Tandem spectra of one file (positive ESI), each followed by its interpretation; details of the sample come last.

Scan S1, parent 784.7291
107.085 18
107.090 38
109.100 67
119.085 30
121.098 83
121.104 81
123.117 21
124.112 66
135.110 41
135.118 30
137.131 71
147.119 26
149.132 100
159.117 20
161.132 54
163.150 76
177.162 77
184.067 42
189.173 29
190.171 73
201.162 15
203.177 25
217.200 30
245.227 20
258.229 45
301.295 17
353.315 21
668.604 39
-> Small ions: 161.132 C12H17+, 159.117 C12H15+, 149.132 C11H17+, 124.112 C8H14N+, 123.117 C9H15+, 119.085 C9H11+, 107.085 C8H11+. tR 447 s. Collision energy 20.

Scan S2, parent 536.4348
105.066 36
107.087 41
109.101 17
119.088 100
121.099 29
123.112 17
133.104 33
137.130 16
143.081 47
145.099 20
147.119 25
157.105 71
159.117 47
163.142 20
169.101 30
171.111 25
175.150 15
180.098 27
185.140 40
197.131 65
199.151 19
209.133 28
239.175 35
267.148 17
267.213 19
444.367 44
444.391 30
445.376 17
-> Small ions: 169.101 C13H13+, 159.117 C12H15+, 109.101 C8H13+. tR 448 s. Collision energy 20.

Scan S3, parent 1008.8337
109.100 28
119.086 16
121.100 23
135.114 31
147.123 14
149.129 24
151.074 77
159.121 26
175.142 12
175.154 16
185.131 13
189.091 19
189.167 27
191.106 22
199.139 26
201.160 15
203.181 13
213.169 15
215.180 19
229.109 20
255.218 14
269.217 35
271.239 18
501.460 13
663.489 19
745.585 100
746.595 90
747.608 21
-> Small ions: 119.086 C9H11+. tR 448 s. Collision energy 20.

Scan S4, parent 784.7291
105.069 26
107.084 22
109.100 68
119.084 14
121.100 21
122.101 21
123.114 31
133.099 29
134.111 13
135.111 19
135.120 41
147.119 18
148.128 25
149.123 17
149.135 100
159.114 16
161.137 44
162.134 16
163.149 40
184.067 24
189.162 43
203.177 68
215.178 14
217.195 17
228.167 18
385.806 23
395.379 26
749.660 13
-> Small ions: 163.149 C12H19+, 105.069 C8H9+. tR 448 s. Collision energy 20.

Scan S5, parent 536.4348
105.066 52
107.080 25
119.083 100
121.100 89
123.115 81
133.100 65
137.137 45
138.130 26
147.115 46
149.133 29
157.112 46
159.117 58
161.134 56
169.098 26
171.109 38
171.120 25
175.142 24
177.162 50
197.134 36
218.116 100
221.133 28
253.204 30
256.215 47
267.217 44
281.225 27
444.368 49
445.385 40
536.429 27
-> Small ions: 159.117 C12H15+, 149.133 C11H17+. tR 448 s. Collision energy 20.

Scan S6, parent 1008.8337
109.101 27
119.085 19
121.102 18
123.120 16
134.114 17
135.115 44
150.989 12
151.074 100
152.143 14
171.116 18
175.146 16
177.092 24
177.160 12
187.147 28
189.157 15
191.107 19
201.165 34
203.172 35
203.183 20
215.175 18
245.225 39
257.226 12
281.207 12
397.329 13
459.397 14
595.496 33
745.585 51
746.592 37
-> Small ions: 152.143 C10H18N+, 119.085 C9H11+, 109.101 C8H13+. tR 449 s. Collision energy 20.

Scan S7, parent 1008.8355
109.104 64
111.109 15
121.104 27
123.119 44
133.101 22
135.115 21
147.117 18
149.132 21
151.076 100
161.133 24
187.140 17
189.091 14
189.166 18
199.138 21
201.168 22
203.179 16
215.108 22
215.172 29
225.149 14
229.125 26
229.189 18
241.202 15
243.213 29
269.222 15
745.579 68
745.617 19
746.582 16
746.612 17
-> Small ions: 161.133 C12H17+, 151.076 C9H11O2+, 147.117 C11H15+, 133.101 C10H13+. tR 449 s. Collision energy 20.

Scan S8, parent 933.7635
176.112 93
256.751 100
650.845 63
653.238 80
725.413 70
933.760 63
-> The ion is C59H101N2O6+. This ion alone may not settle the call. Some main peaks are unassigned, so the spectrum may be mixed. tR 449 s. Collision energy 20.

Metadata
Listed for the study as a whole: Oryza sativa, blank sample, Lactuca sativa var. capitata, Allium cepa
Acquired on: Waters Xevo G2 Q-Tof
Run details: tissue: leaf, stem; organism: Glehnia littoralis
Title: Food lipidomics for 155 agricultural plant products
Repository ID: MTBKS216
